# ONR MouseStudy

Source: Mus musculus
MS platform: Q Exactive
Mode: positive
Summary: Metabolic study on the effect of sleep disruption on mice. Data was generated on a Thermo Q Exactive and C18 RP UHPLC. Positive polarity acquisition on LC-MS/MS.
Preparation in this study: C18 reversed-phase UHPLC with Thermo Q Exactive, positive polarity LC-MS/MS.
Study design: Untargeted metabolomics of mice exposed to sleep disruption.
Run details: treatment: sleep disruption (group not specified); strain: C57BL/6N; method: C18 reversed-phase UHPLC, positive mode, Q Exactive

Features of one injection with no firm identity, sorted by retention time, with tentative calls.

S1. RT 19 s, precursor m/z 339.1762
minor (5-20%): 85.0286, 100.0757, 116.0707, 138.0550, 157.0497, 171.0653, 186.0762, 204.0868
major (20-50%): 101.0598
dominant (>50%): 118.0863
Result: Low-mass fragments fit 118.0863 C5H12NO2+, 116.0707 C5H10NO2+, 85.0286 C4H5O2+. Tentative formulas, best first: C13H27N2O8+ (score 0.26, explains 96%).

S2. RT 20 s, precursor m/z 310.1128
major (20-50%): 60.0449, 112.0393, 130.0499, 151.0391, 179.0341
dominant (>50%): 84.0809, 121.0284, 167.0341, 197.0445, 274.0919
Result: [M+H]+ of C11H19NO9; best candidate, uncertain: N-acetylneuraminate, CC(=O)NC1C(O)CC(O)(C(=O)O)OC1C(O)C(O)CO.
Chance of each structure for C11H19NO9 [M+H]+: N-acetylneuraminate, CC(=O)NC1C(O)CC(O)(C(=O)O)OC1C(O)C(O)CO, p=0.66 | Aceneuramic acid, CC(=O)NC(C(O)CC(=O)C(=O)O)C(O)C(O)C(O)CO, p=0.06 | other, p=0.28
Fragment ions: m/z 60.0449 C2H6NO+ | m/z 84.0809 C5H10N+ | m/z 112.0393 C5H6NO2+ (loss of C6H14O7) | m/z 121.0284 C7H5O2+ (loss of C4H15NO7) | m/z 130.0499 C5H8NO3+ (loss of C6H12O6) | m/z 151.0391 C8H7O3+ (loss of C3H13NO6) | m/z 167.0341 C8H7O4+ (loss of C3H13NO5) | m/z 179.0341 C9H7O4+ (loss of C2H13NO5) | m/z 197.0445 C9H9O5+ (loss of C2H11NO4) | m/z 274.0919 C11H16NO7+ (loss of 2 H2O)

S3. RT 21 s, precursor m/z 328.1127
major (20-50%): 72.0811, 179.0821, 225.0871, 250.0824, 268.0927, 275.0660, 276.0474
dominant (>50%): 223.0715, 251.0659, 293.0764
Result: Reads as metal adduct ion.

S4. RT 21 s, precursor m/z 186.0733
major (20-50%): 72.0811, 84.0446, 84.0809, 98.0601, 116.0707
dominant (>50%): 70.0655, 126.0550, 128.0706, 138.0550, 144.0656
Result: Low-mass fragments fit 144.0656 C6H10NO3+, 116.0707 C5H10NO2+, 84.0809 C5H10N+, 72.0811 C4H10N+, 70.0655 C4H8N+. Possible markers: 84.0809 (lysine or pipecolate immonium), 70.0655 (proline immonium).

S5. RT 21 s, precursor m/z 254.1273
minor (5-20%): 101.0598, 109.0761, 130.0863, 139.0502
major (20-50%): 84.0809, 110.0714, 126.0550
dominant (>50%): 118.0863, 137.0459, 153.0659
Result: Low-mass fragments fit 118.0863 C5H12NO2+, 109.0761 C6H9N2+, 84.0809 C5H10N+. Possible markers: 84.0809 (lysine or pipecolate immonium).

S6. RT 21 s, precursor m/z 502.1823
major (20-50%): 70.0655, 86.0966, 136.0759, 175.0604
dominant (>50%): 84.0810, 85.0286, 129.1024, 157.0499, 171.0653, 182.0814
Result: Low-mass fragments fit 86.0966 C5H12N+, 85.0286 C4H5O2+, 84.0810 C5H10N+, 70.0655 C4H8N+. Possible markers: 86.0966 (leucine or isoleucine immonium), 84.0810 (lysine or pipecolate immonium), 70.0655 (proline immonium).

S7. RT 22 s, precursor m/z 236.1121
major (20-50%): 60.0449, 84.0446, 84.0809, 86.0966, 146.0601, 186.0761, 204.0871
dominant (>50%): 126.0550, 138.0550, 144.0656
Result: Likely Methyl 2-acetamido-2-deoxy-glucopyranoside, COC1OC(CO)C(O)C(O)C1NC(C)=O or a close isomer (C9H17NO6, [M+H]+).
Chance of each structure for C9H17NO6 [M+H]+: Methyl 2-acetamido-2-deoxy-glucopyranoside, COC1OC(CO)C(O)C(O)C1NC(C)=O, p=0.28 | COC1OC(CO)C(O)C(NC(C)=O)C1O, p=0.04 | COC1OC(C(O)CO)C(O)C1NC(C)=O, p=0.03 | other, p=0.65
Fragment ions: m/z 60.0449 C2H6NO+ (loss of C7H12O5) | m/z 84.0446 C4H6NO+ (loss of C5H12O5) | m/z 84.0809 C5H10N+ (loss of C4H8O6) | m/z 86.0966 C5H12N+ (loss of C4H6O6) | m/z 126.0550 C6H8NO2+ (loss of C3H10O4) | m/z 138.0550 C7H8NO2+ (loss of C2H10O4) | m/z 144.0656 C6H10NO3+ (loss of C3H8O3) | m/z 146.0601 C9H8NO+ (loss of H10O5) | m/z 186.0761 C8H12NO4+ (loss of CH6O2) | m/z 204.0871 C8H14NO5+ (loss of CH4O)

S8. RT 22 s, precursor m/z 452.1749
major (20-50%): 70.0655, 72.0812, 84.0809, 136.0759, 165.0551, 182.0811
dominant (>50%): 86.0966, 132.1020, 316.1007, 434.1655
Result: Best ion formula, uncertain: C18H30NO12+. A better scan would help confirm this.
Chance of each structure for C18H29NO12 [M+H]+: COC1OC(COCC=O)C(O)C(OC2OC(C(=O)O)C(C)C(O)C2O)C1NC(C)=O, p=0.15 | other, p=0.85
Fragment ions: m/z 70.0655 C4H8N+ | m/z 72.0812 C4H10N+ | m/z 84.0809 C5H10N+ | m/z 86.0966 C5H12N+ | m/z 132.1020 C6H14NO2+ | m/z 136.0759 C8H10NO+ | m/z 165.0551 C9H9O3+ | m/z 182.0811 C9H12NO3+ | m/z 434.1655 C18H28NO11+ (loss of H2O)

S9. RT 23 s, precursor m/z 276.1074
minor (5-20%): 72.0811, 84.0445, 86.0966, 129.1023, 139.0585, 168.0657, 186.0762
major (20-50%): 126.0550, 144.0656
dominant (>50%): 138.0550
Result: Best ion formula, uncertain: C11H18NO7+.
Chance of each structure for C11H19NO8 [M+H-H2O]+: N-Acetylmuramic Acid, CC(=O)NC1C(O)OC(CO)C(O)C1OC(C)C(=O)O, p=0.17 | other, p=0.83
Fragment ions: m/z 72.0811 C4H10N+ | m/z 84.0445 C4H6NO+ (loss of C7H12O6) | m/z 86.0966 C5H12N+ (loss of C6H6O7) | m/z 126.0550 C6H8NO2+ (loss of C5H10O5) | m/z 138.0550 C7H8NO2+ (loss of C4H10O5) | m/z 144.0656 C6H10NO3+ (loss of C5H8O4) | m/z 168.0657 C8H10NO3+ (loss of C3H8O4) | m/z 186.0762 C8H12NO4+ (loss of C3H6O3)

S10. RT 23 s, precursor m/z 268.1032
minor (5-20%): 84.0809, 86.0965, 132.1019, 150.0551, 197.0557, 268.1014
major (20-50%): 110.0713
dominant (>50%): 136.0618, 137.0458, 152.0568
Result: Likely formula C10H13N5O4 ([M+H]+, ion C10H14N5O4+). A better scan would help confirm this.
Chance of each structure for C10H13N5O4 [M+H]+: 2'-Deoxyguanosine, N=c1nc(O)c2ncn(C3CC(O)C(CO)O3)c2[nH]1, p=0.18 | Nc1nc(=O)c2ncn(C3OC(CO)CC3O)c2[nH]1, p=0.07 | O=c1[nH]c(NC2CC(O)C(CO)O2)nc2nc[nH]c12, p=0.06 | Oxetanocin G, N=c1nc(O)c2ncn(C3OC(CO)C3CO)c2[nH]1, p=0.04 | other, p=0.65
Fragment ions: m/z 84.0809 C5H10N+ (loss of C5H4N4O4) | m/z 110.0713 C5H8N3+ (loss of C5H6N2O4) | m/z 136.0618 C5H6N5+ (loss of C5H8O4) | m/z 137.0458 C5H5N4O+ (loss of C5H9NO3) | m/z 150.0551 C8H8NO2+ (loss of C2H6N4O2) | m/z 152.0568 C5H6N5O+ (loss of C5H8O3) | m/z 197.0557 C8H9N2O4+ (loss of C2H5N3) | m/z 268.1014 C10H14N5O4+ precursor

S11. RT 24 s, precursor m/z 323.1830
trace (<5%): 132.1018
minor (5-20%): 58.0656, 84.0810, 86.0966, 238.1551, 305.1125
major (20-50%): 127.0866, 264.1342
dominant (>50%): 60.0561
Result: Best ion formula, uncertain: C14H23N6O3+.
Fragment ions: m/z 58.0656 C3H8N+ | m/z 84.0810 C5H10N+ | m/z 86.0966 C5H12N+ | m/z 127.0866 C6H11N2O+ (loss of C8H12N4O2) | m/z 132.1018 C6H14NO2+ (loss of C8H9N5O) | m/z 238.1551 C12H20N3O2+ (loss of C2H3N3O) | m/z 264.1342 C13H18N3O3+ (loss of CH5N3)

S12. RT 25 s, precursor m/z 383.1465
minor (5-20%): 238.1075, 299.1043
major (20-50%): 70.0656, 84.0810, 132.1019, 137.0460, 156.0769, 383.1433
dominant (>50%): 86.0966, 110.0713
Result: Low-mass fragments fit 86.0966 C5H12N+, 84.0810 C5H10N+, 70.0656 C4H8N+. Possible markers: 86.0966 (leucine or isoleucine immonium), 84.0810 (lysine or pipecolate immonium), 70.0656 (proline immonium).

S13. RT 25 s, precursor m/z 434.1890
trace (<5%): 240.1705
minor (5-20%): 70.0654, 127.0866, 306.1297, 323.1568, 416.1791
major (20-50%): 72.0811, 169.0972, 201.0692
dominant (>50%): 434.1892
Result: Likely formula C17H31N5O4S2 ([M+H]+, ion C17H32N5O4S2+).
Fragment ions: m/z 70.0654 C4H8N+ | m/z 72.0811 C4H10N+ | m/z 127.0866 C6H11N2O+ | m/z 169.0972 C8H13N2O2+ | m/z 240.1705 C12H22N3O2+ (loss of C5H10N2O2S2) | m/z 323.1568 C12H27N4O2S2+ (loss of C5H5NO2) | m/z 416.1791 C17H30N5O3S2+ (loss of H2O) | m/z 434.1892 C17H32N5O4S2+ precursor

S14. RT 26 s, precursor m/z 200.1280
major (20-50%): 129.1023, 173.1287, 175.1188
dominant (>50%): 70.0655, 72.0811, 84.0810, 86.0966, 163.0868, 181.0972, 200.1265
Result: Best ion formula, uncertain: C10H18NO3+.
Fragment ions: m/z 70.0655 C4H8N+ (loss of C6H10O3) | m/z 72.0811 C4H10N+ (loss of C6H8O3) | m/z 84.0810 C5H10N+ (loss of C5H8O3) | m/z 86.0966 C5H12N+ (loss of C5H6O3) | m/z 200.1265 C10H18NO3+ precursor

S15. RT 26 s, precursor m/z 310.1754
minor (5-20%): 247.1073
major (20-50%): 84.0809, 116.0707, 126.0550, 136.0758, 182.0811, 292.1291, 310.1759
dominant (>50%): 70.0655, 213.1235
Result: Likely Pro-Pro-Pro, O=C(O)C1CCCN1C(=O)C1CCCN1C(=O)C1CCCN1 or a close isomer (C15H23N3O4, [M+H]+). Likely class: Polypeptides.
Chance of each structure for C15H23N3O4 [M+H]+: Pro-Pro-Pro, O=C(O)C1CCCN1C(=O)C1CCCN1C(=O)C1CCCN1, p=0.70 | other, p=0.30
Fragment ions: m/z 70.0655 C4H8N+ | m/z 84.0809 C5H10N+ | m/z 116.0707 C5H10NO2+ (loss of C10H14N2O2) | m/z 126.0550 C6H8NO2+ (loss of C9H16N2O2) | m/z 136.0758 C8H10NO+ (loss of C7H14N2O3) | m/z 182.0811 C9H12NO3+ (loss of C6H12N2O) | m/z 213.1235 C10H17N2O3+ (loss of C5H7NO) | m/z 247.1073 C13H15N2O3+ (loss of C2H9NO) | m/z 310.1759 C15H24N3O4+ precursor

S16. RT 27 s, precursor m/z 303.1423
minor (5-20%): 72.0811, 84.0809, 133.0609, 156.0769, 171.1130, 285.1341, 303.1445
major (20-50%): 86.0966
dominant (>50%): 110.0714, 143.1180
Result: Best ion formula, uncertain: C15H19N4O3+. A better scan would help confirm this.
Fragment ions: m/z 72.0811 C4H10N+ | m/z 84.0809 C5H10N+ | m/z 86.0966 C5H12N+ | m/z 110.0714 C5H8N3+ (loss of C10H11NO3) | m/z 133.0609 C4H9N2O3+ (loss of C11H10N2) | m/z 143.1180 C7H15N2O+ (loss of C8H4N2O2) | m/z 156.0769 C6H10N3O2+ (loss of C9H9NO) | m/z 171.1130 C8H15N2O2+ (loss of C7H4N2O) | m/z 285.1341 C15H17N4O2+ (loss of H2O) | m/z 303.1445 C15H19N4O3+ precursor

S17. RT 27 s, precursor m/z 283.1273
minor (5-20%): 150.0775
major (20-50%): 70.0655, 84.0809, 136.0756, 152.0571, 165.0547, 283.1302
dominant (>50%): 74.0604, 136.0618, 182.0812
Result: Best ion formula, uncertain: C13H19N2O5+. A better scan would help confirm this.
Chance of each structure for C13H18N2O5 [M+H]+: Thr-Tyr, CC(O)C(N)C(=O)NC(Cc1ccc(O)cc1)C(=O)O, p=0.36 | other, p=0.64
Fragment ions: m/z 70.0655 C4H8N+ | m/z 74.0604 C3H8NO+ | m/z 84.0809 C5H10N+ (loss of C8H9NO5) | m/z 136.0756 C8H10NO+ (loss of C5H9NO4) | m/z 165.0547 C9H9O3+ (loss of C4H10N2O2) | m/z 182.0812 C9H12NO3+ (loss of C4H7NO2) | m/z 283.1302 C13H19N2O5+ precursor

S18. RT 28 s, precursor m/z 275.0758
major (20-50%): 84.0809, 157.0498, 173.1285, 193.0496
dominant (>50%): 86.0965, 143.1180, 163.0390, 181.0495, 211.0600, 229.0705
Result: Likely formula C10H12N4O4 ([M+Na]+, ion C10H12N4NaO4+). A better scan would help confirm this.
Chance of each structure for C10H12N4O4 [M+Na]+: Deoxyinosine, O=c1[nH]cnc2c1ncn2C1CC(O)C(CO)O1, p=0.23 | other, p=0.77
Fragment ions: m/z 84.0809 C5H10N+ (loss of C5H2N3NaO4) | m/z 211.0600 C9H8N4NaO+ (loss of CH2O2 + H2O) | m/z 229.0705 C9H10N4NaO2+ (loss of CH2O2)

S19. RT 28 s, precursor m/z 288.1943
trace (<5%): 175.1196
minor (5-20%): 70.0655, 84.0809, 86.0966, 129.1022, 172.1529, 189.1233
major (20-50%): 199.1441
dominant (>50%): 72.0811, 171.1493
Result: Low-mass fragments fit 86.0966 C5H12N+, 84.0809 C5H10N+, 72.0811 C4H10N+, 70.0655 C4H8N+.

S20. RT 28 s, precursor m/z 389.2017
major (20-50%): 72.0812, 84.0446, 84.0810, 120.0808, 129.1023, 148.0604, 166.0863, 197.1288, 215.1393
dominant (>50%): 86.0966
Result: [M+H]+ of C16H28N4O7; a weak lead is Leu-Glu-Gln, CC(C)CC(N)C(=O)NC(CCC(=O)O)C(=O)NC(CCC(N)=O)C(=O)O or something close to it.
Fragment ions: m/z 72.0812 C4H10N+ | m/z 84.0446 C4H6NO+ | m/z 84.0810 C5H10N+ | m/z 86.0966 C5H12N+ | m/z 120.0808 C8H10N+ | m/z 129.1023 C6H13N2O+ | m/z 148.0604 C5H10NO4+ | m/z 166.0863 C9H12NO2+ | m/z 197.1288 C10H17N2O2+ (loss of C6H12N2O5) | m/z 215.1393 C10H19N2O3+ (loss of C6H10N2O4)

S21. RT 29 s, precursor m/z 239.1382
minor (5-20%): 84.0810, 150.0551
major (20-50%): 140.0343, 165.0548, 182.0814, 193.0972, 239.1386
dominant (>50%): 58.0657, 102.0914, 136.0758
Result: Composition C12H19N2O3+; not identified further. A better scan would help confirm this.
Fragment ions: m/z 58.0657 C3H8N+ (loss of C9H11NO3) | m/z 84.0810 C5H10N+ (loss of C7H9NO3) | m/z 102.0914 C5H12NO+ (loss of C7H7NO2) | m/z 136.0758 C8H10NO+ (loss of C4H9NO2) | m/z 140.0343 C6H6NO3+ (loss of C6H13N) | m/z 150.0551 C8H8NO2+ (loss of C4H11NO) | m/z 165.0548 C9H9O3+ (loss of C3H10N2) | m/z 182.0814 C9H12NO3+ (loss of C3H7N) | m/z 193.0972 C10H13N2O2+ (loss of C2H6O) | m/z 239.1386 C12H19N2O3+ precursor

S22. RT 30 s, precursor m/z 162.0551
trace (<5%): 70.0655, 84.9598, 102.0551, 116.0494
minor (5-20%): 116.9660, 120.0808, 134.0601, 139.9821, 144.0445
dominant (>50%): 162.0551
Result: Likely formula C9H7NO2 ([M+H]+, ion C9H8NO2+).

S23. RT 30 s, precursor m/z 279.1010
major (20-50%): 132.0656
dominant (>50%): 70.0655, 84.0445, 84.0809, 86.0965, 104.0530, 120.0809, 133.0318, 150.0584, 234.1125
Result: Likely gamma-Glutamylmethionine, CSCCC(NC(=O)CCC(N)C(=O)O)C(=O)O or a close isomer (C10H18N2O5S, [M+H]+).
Chance of each structure for C10H18N2O5S [M+H]+: gamma-Glutamylmethionine, CSCCC(NC(=O)CCC(N)C(=O)O)C(=O)O, p=0.26 | other, p=0.74
Fragment ions: m/z 70.0655 C4H8N+ | m/z 84.0445 C4H6NO+ (loss of C6H13NO4S) | m/z 84.0809 C5H10N+ (loss of C5H9NO5S) | m/z 86.0965 C5H12N+ (loss of C5H7NO5S) | m/z 104.0530 C4H10NS+ (loss of C6H9NO5) | m/z 120.0809 C8H10N+ (loss of C2H9NO5S) | m/z 132.0656 C5H10NO3+ (loss of C5H9NO2S) | m/z 133.0318 C5H9O2S+ (loss of C5H10N2O3) | m/z 150.0584 C5H12NO2S+ (loss of C5H7NO3)

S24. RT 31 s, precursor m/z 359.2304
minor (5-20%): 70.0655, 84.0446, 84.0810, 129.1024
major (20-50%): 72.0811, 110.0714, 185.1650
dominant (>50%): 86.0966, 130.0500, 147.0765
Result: Likely formula C16H30N4O5 ([M+H]+, ion C16H31N4O5+).
Chance of each structure for C16H30N4O5 [M+H]+: Val-Leu-Gln, CC(C)CC(NC(=O)C(N)C(C)C)C(=O)NC(CCC(N)=O)C(=O)O, p=0.21 | Val-Ile-Gln, CCC(C)C(NC(=O)C(N)C(C)C)C(=O)NC(CCC(N)=O)C(=O)O, p=0.12 | other, p=0.67
Fragment ions: m/z 70.0655 C4H8N+ | m/z 72.0811 C4H10N+ | m/z 84.0446 C4H6NO+ | m/z 84.0810 C5H10N+ | m/z 86.0966 C5H12N+ | m/z 110.0714 C5H8N3+ | m/z 129.1024 C6H13N2O+ | m/z 130.0500 C5H8NO3+ | m/z 147.0765 C5H11N2O3+ | m/z 185.1650 C10H21N2O+ (loss of C6H10N2O4)

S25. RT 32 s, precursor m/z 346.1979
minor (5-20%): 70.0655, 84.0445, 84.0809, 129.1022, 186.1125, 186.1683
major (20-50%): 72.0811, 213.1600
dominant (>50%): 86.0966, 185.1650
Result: Likely formula C15H27N3O6 ([M+H]+, ion C15H28N3O6+).
Chance of each structure for C15H27N3O6 [M+H]+: Val-Leu-Asp, CC(C)CC(NC(=O)C(N)C(C)C)C(=O)NC(CC(=O)O)C(=O)O, p=0.11 | Val-Ile-Asp, CCC(C)C(NC(=O)C(N)C(C)C)C(=O)NC(CC(=O)O)C(=O)O, p=0.05 | Leu-Val-Asp, CC(C)CC(N)C(=O)NC(C(=O)NC(CC(=O)O)C(=O)O)C(C)C, p=0.03 | other, p=0.81
Fragment ions: m/z 70.0655 C4H8N+ | m/z 72.0811 C4H10N+ | m/z 84.0445 C4H6NO+ | m/z 84.0809 C5H10N+ | m/z 86.0966 C5H12N+ | m/z 129.1022 C6H13N2O+ | m/z 185.1650 C10H21N2O+ (loss of C5H7NO5) | m/z 186.1125 C9H16NO3+ (loss of C6H12N2O3) | m/z 213.1600 C11H21N2O2+ (loss of C4H7NO4)

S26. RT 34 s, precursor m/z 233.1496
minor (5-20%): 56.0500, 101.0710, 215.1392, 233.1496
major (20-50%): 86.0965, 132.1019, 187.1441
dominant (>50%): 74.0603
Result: Likely formula C10H20N2O4 ([M+H]+, ion C10H21N2O4+). Likely class: Carboxylic acids and derivatives.
Chance of each structure for C10H20N2O4 [M+H]+: Threonylleucine, CC(C)CC(NC(=O)C(N)C(C)O)C(=O)O, p=0.30 | Thr-Ile, CCC(C)C(NC(=O)C(N)C(C)O)C(=O)O, p=0.10 | other, p=0.60
Fragment ions: m/z 56.0500 C3H6N+ (loss of C7H15NO4) | m/z 74.0603 C3H8NO+ (loss of C7H13NO3) | m/z 86.0965 C5H12N+ (loss of C5H9NO4) | m/z 101.0710 C4H9N2O+ (loss of C6H12O3) | m/z 132.1019 C6H14NO2+ (loss of C4H7NO2) | m/z 187.1441 C9H19N2O2+ (loss of CH2O2) | m/z 215.1392 C10H19N2O3+ (loss of H2O) | m/z 233.1496 C10H21N2O4+ precursor

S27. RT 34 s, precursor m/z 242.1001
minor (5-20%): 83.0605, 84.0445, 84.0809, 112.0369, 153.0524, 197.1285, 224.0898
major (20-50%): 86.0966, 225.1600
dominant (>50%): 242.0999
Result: Composition C9H17NNaO5+; not identified further.
Fragment ions: m/z 84.0445 C4H6NO+ (loss of C5H11NaO4) | m/z 84.0809 C5H10N+ (loss of C4H7NaO5) | m/z 86.0966 C5H12N+ (loss of C4H5NaO5) | m/z 112.0369 C3H7NNaO2+ (loss of C6H10O3) | m/z 153.0524 C6H10NaO3+ (loss of C3H7NO2) | m/z 224.0898 C9H15NNaO4+ (loss of H2O) | m/z 242.0999 C9H17NNaO5+ precursor

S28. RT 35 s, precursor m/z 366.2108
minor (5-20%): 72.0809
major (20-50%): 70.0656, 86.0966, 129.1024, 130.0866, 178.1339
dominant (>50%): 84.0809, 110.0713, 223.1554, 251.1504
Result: Likely formula C17H27N5O4 ([M+H]+, ion C17H28N5O4+). A better scan would help confirm this.
Chance of each structure for C17H27N5O4 [M+H]+: CC(C)CC(N)C(=O)NC(Cc1cnc[nH]1)C(=O)N1CCCC1C(=O)O, p=0.04 | CC(C)CC(NC(=O)C(N)Cc1cnc[nH]1)C(=O)N1CCCC1C(=O)O, p=0.03 | CCC(C)C(NC(=O)C(N)Cc1cnc[nH]1)C(=O)N1CCCC1C(=O)O, p=0.03 | other, p=0.90
Fragment ions: m/z 70.0656 C4H8N+ | m/z 72.0809 C4H10N+ | m/z 84.0809 C5H10N+ | m/z 86.0966 C5H12N+ | m/z 110.0713 C5H8N3+ | m/z 129.1024 C6H13N2O+ | m/z 130.0866 C6H12NO2+ | m/z 178.1339 C10H16N3+ (loss of C7H12N2O4) | m/z 223.1554 C11H19N4O+ (loss of C6H9NO3) | m/z 251.1504 C12H19N4O2+ (loss of C5H9NO2)

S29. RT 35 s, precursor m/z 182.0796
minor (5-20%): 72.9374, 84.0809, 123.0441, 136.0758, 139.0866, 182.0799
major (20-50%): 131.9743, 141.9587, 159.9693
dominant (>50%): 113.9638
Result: Best ion formula, uncertain: C9H12NO3+. A better scan would help confirm this. Much of the strong signal is not assigned to this ion.

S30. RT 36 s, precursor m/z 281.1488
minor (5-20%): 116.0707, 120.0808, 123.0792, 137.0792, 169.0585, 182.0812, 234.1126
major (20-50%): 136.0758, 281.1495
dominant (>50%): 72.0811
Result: Likely Val-Tyr, CC(C)C(N)C(=O)NC(Cc1ccc(O)cc1)C(=O)O or a close isomer (C14H20N2O4, [M+H]+).
Chance of each structure for C14H20N2O4 [M+H]+: Val-Tyr, CC(C)C(N)C(=O)NC(Cc1ccc(O)cc1)C(=O)O, p=0.71 | other, p=0.29
Fragment ions: m/z 72.0811 C4H10N+ | m/z 116.0707 C5H10NO2+ (loss of C9H11NO2) | m/z 120.0808 C8H10N+ (loss of C6H11NO4) | m/z 123.0792 C8H11O+ (loss of C6H10N2O3) | m/z 136.0758 C8H10NO+ (loss of C6H11NO3) | m/z 182.0812 C9H12NO3+ (loss of C5H9NO) | m/z 234.1126 C13H16NO3+ (loss of CH5NO) | m/z 281.1495 C14H21N2O4+ precursor

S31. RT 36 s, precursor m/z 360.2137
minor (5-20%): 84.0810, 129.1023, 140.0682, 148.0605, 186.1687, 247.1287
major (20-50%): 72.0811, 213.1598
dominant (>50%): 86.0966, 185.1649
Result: [M+H]+ of C16H29N3O6; a weak lead is Leu-Val-Glu, CC(C)CC(N)C(=O)NC(C(=O)NC(CCC(=O)O)C(=O)O)C(C)C or something close to it. Likely class: Polypeptides.
Chance of each structure for C16H29N3O6 [M+H]+: Leu-Val-Glu, CC(C)CC(N)C(=O)NC(C(=O)NC(CCC(=O)O)C(=O)O)C(C)C, p=0.08 | Val-Leu-Glu, CC(C)CC(NC(=O)C(N)C(C)C)C(=O)NC(CCC(=O)O)C(=O)O, p=0.06 | other, p=0.86
Fragment ions: m/z 72.0811 C4H10N+ | m/z 84.0810 C5H10N+ | m/z 86.0966 C5H12N+ | m/z 129.1023 C6H13N2O+ | m/z 148.0605 C5H10NO4+ | m/z 185.1649 C10H21N2O+ (loss of C6H9NO5) | m/z 213.1598 C11H21N2O2+ (loss of C5H9NO4) | m/z 247.1287 C10H19N2O5+ (loss of C6H11NO)

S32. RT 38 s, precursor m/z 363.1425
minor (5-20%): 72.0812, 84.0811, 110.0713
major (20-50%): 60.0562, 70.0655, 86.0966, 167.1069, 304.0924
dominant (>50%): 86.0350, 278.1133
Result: Low-mass fragments fit 86.0966 C5H12N+, 84.0811 C5H10N+, 72.0812 C4H10N+, 70.0655 C4H8N+. Possible markers: 86.0966 (leucine or isoleucine immonium), 84.0811 (lysine or pipecolate immonium), 70.0655 (proline immonium).

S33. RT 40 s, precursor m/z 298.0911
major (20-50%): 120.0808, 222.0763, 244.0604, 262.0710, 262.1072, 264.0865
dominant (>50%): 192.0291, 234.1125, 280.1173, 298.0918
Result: Likely formula C13H15NO7 ([M+H]+, ion C13H16NO7+). A better scan would help confirm this.
Fragment ions: m/z 120.0808 C8H10N+ (loss of C5H6O7) | m/z 192.0291 C9H6NO4+ (loss of C4H10O3) | m/z 222.0763 C11H12NO4+ (loss of C2H4O3) | m/z 244.0604 C13H10NO4+ (loss of 3 H2O) | m/z 262.0710 C13H12NO5+ (loss of 2 H2O) | m/z 298.0918 C13H16NO7+ precursor

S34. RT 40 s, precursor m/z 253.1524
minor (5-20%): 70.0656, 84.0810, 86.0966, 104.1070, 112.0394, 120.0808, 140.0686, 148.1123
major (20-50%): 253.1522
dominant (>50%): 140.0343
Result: Likely formula C11H22N2O3 ([M+Na]+, ion C11H22N2NaO3+). Much of the strong signal is not assigned to this ion.
